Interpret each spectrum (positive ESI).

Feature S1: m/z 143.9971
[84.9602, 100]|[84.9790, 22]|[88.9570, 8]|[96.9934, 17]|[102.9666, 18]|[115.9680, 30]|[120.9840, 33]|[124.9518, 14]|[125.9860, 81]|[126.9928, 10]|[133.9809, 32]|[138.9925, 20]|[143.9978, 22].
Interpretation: Reads as inorganic or metal-containing ion. RT = 99 s

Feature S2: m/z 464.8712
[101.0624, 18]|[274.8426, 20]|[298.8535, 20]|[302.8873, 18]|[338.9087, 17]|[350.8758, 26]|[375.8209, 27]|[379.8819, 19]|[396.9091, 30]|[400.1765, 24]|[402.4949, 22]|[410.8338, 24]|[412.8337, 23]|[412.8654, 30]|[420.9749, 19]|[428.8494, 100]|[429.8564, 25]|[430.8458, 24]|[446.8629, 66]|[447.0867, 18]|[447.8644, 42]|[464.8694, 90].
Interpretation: Neutral losses: H2O to 446.8629, 2 H2O to 428.8494. RT = 79 s

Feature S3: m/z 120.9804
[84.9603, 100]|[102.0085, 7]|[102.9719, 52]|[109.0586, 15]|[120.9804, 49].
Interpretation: Likely calcium adduct ion: CaCH5O4+. A better scan would help confirm this. RT = 74 s

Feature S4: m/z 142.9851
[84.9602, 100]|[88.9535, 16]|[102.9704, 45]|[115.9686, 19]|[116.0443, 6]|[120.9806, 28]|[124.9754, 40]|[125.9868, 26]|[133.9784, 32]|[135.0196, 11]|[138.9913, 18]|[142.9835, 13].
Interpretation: Reads as inorganic or metal-containing ion. RT = 98 s

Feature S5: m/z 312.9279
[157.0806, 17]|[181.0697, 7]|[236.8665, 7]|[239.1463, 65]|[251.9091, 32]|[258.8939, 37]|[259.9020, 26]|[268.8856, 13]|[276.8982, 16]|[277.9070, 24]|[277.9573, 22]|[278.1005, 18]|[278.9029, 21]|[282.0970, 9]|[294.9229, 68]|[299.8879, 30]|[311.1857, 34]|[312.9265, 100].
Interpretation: Reads as inorganic or metal-containing ion. A better scan would help confirm this. RT = 92 s

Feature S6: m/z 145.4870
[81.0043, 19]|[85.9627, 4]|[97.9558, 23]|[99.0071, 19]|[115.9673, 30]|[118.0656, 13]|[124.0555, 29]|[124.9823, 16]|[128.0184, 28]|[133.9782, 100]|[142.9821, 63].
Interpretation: Reads as inorganic or metal-containing ion. RT = 76 s

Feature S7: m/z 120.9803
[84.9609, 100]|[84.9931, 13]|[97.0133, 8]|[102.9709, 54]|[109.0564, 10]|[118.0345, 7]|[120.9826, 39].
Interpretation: Likely calcium adduct ion: CaCH5O4+. A better scan would help confirm this. RT = 95 s

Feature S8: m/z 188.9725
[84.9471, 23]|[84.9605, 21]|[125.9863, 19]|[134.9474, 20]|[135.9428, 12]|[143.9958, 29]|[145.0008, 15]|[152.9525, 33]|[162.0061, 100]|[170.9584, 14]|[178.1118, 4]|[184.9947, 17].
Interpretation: Reads as inorganic or metal-containing ion. RT = 96 s

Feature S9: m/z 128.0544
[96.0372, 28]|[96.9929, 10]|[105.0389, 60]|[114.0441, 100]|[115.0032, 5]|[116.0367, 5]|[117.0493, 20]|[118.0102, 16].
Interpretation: Tentative composition C6H10NS+. A better scan would help confirm this. Much of the strong signal is not assigned to this ion. RT = 92 s

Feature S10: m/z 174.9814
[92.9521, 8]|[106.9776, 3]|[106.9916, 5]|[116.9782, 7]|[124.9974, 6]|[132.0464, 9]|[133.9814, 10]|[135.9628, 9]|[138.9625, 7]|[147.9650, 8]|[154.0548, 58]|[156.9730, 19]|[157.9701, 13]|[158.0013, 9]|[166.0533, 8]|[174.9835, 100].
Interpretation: Reads as inorganic or metal-containing ion. A better scan would help confirm this. RT = 99 s

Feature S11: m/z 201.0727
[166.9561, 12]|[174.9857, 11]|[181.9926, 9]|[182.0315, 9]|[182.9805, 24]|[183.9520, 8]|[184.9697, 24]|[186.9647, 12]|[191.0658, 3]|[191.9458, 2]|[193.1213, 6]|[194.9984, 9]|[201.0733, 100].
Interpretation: Reads as inorganic or metal-containing ion. A better scan would help confirm this. RT = 75 s

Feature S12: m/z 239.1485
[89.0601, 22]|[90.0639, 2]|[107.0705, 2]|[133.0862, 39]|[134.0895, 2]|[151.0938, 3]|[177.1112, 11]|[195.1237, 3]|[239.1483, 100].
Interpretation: Likely pentaethylene glycol, OCCOCCOCCOCCOCCO (C10H22O6, [M+H]+). Class: Organooxygen compounds. RT = 86 s.
Peak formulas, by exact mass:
89.0601 C4H9O2+
107.0705 C4H11O3+
133.0862 C6H13O3+
177.1112 C8H17O4+
195.1237 C8H19O5+
239.1483 C10H23O6+ (precursor)
Possible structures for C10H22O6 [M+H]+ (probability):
0.88 pentaethylene glycol, OCCOCCOCCOCCOCCO
0.12 none of these

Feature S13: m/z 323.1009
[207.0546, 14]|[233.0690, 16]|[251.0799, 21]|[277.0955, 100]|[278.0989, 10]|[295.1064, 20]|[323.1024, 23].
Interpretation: Tentative composition C18H15N2O4+. A better scan would help confirm this. RT = 86 s.
Peak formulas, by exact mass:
207.0546 C13H7N2O+
251.0799 C15H11N2O2+
277.0955 C17H13N2O2+
295.1064 C17H15N2O3+
323.1024 C18H15N2O4+ (precursor)
Possible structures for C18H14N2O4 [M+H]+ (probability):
0.12 CC(C(=O)O)N1C(=O)c2ccccc2N2C(=O)c3ccccc3C21 (in silico)
0.88 none of these

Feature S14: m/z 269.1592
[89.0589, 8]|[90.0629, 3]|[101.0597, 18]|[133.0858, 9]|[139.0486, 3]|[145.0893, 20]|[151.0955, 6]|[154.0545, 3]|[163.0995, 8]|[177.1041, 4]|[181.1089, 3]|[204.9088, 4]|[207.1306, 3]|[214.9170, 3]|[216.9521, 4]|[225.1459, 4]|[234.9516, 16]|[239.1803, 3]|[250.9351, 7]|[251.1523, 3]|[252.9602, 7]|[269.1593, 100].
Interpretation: The ion is C11H25O7+. A better scan would help confirm this. RT = 89 s

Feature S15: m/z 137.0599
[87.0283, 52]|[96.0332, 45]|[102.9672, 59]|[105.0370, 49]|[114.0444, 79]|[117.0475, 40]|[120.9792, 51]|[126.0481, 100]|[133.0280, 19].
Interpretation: Tentative composition C8H9O2+. A better scan would help confirm this. Much of the strong signal is not assigned to this ion. RT = 75 s

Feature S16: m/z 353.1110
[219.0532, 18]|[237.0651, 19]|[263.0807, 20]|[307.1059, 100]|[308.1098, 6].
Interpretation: Tentative composition C19H17N2O5+. A better scan would help confirm this. RT = 82 s.
Peak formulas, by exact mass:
237.0651 C14H9N2O2+
263.0807 C16H11N2O2+
307.1059 C18H15N2O3+

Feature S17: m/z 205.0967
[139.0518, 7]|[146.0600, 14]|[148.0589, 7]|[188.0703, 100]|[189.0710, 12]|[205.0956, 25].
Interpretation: Tentatively Tryptophan, NC(Cc1c[nH]c2ccccc12)C(=O)O or a related isomer (C11H12N2O2, [M+H]+). A better scan would help confirm this. RT = 84 s.
Peak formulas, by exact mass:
139.0518 C6H7N2O2+
146.0600 C9H8NO+
188.0703 C11H10NO2+
205.0956 C11H13N2O2+ (precursor)
Possible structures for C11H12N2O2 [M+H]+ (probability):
0.41 Tryptophan, NC(Cc1c[nH]c2ccccc12)C(=O)O
0.09 2-(1H-indol-3-ylmethylamino)acetic acid, O=C(O)CNCc1c[nH]c2ccccc12
0.50 none of these

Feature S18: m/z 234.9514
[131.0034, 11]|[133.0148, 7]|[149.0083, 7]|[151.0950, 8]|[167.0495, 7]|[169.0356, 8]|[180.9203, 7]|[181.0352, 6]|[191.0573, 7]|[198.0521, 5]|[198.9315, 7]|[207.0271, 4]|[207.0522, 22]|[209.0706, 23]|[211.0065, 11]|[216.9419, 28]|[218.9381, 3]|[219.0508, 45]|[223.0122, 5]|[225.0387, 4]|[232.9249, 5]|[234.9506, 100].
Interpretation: Reads as inorganic or metal-containing ion. A better scan would help confirm this. RT = 89 s

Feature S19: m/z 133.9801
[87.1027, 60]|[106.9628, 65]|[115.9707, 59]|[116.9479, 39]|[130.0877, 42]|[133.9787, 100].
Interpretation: Reads as inorganic or metal-containing ion. A better scan would help confirm this. RT = 94 s

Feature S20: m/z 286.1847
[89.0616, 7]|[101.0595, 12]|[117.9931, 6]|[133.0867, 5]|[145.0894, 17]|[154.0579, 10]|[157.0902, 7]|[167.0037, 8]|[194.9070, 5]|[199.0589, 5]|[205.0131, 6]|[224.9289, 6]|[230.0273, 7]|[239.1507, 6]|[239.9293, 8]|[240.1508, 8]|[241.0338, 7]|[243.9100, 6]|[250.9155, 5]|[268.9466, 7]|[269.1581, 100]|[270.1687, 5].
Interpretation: C11H28NO7+; most likely C11H24O7 as [M+NH4]+. No structure assigned. A better scan would help confirm this. RT = 93 s.
Peak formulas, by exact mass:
89.0616 C4H9O2+
101.0595 C5H9O2+
133.0867 C6H13O3+
239.1507 C10H23O6+
269.1581 C11H25O7+
Possible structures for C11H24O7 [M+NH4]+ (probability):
0.12 2-[2-[2,3-bis(2-hydroxyethoxy)propoxy]ethoxy]ethanol, OCCOCCOCC(COCCO)OCCO
0.12 1,3-bis[2-(2-hydroxyethoxy)ethoxy]propan-2-ol, OCCOCCOCC(O)COCCOCCO
0.06 OCCOCC(CO)(COCCO)COCCO
0.06 COCC(CO)(CO)COCC(CO)(CO)CO
0.64 none of these

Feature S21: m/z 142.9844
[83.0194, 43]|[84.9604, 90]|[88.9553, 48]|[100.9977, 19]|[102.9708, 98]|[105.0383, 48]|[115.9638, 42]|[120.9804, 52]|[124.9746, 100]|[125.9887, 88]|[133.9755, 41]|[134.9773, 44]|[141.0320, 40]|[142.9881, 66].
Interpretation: Reads as inorganic or metal-containing ion. A better scan would help confirm this. RT = 78 s

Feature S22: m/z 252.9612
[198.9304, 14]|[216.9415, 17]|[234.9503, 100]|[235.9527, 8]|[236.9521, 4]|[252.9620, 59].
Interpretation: Reads as inorganic or metal-containing ion. RT = 96 s

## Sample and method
Species: Homo sapiens
Acquired on: maXis
Extract: ethanol-water 1:1
Clinical group: healthy
Material: facial skin swab
Method: C18 reverse phase, ESI positive, maXis
Title: Shiseido skin samples
Accession: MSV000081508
